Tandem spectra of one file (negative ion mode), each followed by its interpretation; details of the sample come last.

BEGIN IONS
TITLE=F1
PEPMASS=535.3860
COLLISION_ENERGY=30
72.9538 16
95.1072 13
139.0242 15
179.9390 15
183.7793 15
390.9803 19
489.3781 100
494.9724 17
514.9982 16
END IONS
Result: Losses from the precursor: CH2O2 to 489.3781. Ranked ion formulas (unconfirmed): C29H51N4O5-, score 0.11. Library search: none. Retention time: 15.7 min.

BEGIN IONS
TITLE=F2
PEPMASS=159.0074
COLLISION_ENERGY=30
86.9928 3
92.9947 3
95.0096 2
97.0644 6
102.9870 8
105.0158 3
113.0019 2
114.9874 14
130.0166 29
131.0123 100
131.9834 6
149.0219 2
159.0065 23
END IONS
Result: Ion C9H3O3-, likely [M-H]- of C9H4O3; structure open. Retention time: 15.8 min.

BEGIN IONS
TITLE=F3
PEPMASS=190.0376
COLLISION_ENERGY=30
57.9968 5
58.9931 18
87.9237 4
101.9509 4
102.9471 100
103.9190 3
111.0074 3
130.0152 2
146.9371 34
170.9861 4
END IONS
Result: Likely inorganic or metal-containing ion. Retention time: 15.8 min.

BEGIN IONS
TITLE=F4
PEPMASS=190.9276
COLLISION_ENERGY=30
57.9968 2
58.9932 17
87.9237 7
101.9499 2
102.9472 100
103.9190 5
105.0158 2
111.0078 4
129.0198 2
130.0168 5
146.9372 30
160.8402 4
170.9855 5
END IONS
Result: Likely inorganic or metal-containing ion. Retention time: 15.7 min.

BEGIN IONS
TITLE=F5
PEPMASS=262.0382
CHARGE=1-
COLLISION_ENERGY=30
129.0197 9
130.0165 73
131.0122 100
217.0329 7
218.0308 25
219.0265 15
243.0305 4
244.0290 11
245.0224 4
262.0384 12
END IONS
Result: Likely metal adduct ion. Retention time: 15.9 min.

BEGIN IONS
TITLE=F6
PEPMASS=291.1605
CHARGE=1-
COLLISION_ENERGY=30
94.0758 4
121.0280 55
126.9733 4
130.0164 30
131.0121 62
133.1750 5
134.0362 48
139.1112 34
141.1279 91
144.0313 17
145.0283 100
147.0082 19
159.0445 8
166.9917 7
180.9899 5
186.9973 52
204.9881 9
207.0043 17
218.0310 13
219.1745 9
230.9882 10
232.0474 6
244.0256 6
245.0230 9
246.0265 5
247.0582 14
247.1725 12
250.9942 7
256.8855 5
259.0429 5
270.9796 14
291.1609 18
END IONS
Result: [M-H]- of C17H24O4; a weak lead is monoisononyl phthalate, CC(C)CCCCCCOC(=O)c1ccccc1C(=O)O or something close to it. Class: Benzene and substituted derivatives. Retention time: 15.8 min.
Structure candidates for C17H24O4 [M-H]-, most likely first: monoisononyl phthalate, CC(C)CCCCCCOC(=O)c1ccccc1C(=O)O, p=23% | 2-nonoxycarbonylbenzoic acid, CCCCCCCCCOC(=O)c1ccccc1C(=O)O, p=17% | none of these, p=60%
Annotated peaks: 121.0280 C7H5O2- | 134.0362 C8H6O2-• | 139.1112 C9H15O- | 141.1279 C9H17O- | 145.0283 C9H5O2- | 159.0445 C10H7O2- | 219.1745 C15H23O- | 291.1609 C17H23O4- (precursor)

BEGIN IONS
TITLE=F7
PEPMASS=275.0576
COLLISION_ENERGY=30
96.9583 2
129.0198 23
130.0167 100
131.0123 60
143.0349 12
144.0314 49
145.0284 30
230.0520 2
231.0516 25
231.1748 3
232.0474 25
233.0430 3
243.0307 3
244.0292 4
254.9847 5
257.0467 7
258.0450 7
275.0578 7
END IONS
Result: Reads as nickel adduct ion (NiC12H15N3O-). Retention time: 15.8 min.

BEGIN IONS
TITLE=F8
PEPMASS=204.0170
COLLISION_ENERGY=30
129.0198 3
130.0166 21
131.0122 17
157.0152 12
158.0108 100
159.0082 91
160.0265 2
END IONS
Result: Losses from the precursor: CH2O2 to 158.0108, C2H2O3 to 130.0166. Ranked ion formulas (unconfirmed): C5H7N3O4P-, score 0.23. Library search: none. Retention time: 15.7 min.

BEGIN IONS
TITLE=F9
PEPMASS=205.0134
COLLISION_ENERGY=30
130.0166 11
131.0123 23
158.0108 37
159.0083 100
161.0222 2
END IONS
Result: Best ion formula, uncertain: C10H5O5-. Another ion of the same compound would help confirm this. Retention time: 15.7 min.

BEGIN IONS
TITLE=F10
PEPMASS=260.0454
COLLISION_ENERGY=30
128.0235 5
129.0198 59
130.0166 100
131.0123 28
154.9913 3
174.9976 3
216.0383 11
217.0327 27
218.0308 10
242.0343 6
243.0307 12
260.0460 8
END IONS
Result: No confident formula. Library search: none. Retention time: 15.7 min.

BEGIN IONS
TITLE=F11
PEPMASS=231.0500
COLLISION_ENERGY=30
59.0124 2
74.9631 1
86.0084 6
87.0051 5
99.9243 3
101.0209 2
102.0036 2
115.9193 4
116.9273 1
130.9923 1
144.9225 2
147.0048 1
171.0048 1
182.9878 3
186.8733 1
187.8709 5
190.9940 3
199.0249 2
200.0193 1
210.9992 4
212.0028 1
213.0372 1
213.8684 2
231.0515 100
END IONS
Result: Likely inorganic or metal-containing ion. This scan alone may not settle the call. Retention time: 15.9 min.

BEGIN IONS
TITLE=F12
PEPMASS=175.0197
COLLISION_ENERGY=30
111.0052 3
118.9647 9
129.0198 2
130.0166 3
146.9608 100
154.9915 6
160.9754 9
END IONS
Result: Likely inorganic or metal-containing ion. Retention time: 15.7 min.

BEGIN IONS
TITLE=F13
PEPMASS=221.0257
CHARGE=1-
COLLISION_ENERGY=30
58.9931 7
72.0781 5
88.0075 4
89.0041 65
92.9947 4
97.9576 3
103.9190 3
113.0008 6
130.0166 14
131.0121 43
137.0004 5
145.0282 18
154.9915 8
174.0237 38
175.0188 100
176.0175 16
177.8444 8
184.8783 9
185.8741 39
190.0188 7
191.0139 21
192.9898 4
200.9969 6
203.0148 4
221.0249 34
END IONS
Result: Losses from the precursor: CH2O to 191.0139, CH2O2 to 175.0188. No confident formula. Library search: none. Retention time: 15.7 min.

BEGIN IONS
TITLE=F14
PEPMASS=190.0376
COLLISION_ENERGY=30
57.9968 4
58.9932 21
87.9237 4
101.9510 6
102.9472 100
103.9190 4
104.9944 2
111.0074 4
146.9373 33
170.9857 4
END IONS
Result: Likely inorganic or metal-containing ion. Retention time: 15.6 min.

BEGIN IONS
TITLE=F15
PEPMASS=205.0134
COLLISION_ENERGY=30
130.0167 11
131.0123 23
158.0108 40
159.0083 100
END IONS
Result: Best ion formula, uncertain: C10H5O5-. Another ion of the same compound would help confirm this. Retention time: 15.9 min.

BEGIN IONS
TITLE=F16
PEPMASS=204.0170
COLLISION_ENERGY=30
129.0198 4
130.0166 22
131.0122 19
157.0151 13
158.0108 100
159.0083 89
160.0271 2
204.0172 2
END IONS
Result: Losses from the precursor: CH2O2 to 158.0108, C2H2O3 to 130.0166. Ranked ion formulas (unconfirmed): C5H7N3O4P-, score 0.21. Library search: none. Retention time: 15.8 min.

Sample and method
Organism: Homo sapiens
MS platform: Agilent 6545 QTOF
Material: breast cancer cells
Extract: 80% methanol
Genotype: KDM2B knockdown (shKDM2B)
Strain: MDA-MB-231
This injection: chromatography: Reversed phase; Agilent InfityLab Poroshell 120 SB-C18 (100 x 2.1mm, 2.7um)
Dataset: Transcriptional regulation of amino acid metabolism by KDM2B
